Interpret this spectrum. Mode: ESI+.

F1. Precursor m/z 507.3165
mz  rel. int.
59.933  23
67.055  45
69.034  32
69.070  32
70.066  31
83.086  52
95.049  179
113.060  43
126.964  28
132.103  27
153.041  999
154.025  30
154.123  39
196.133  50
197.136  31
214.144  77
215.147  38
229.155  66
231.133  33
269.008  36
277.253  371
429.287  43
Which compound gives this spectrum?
Small ions: 95.049 C6H7O+, 83.086 C6H11+. It comes off at 5.4 min.

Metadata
Organism or sample type: Homo sapiens
MS platform: Q Exactive
Treatment: Rox diet
Material: feces
Time: 14 days after diet start
Clinical group: rheumatoid arthritis
Data set: Pilot Data - Human Rheumatoid arthritis
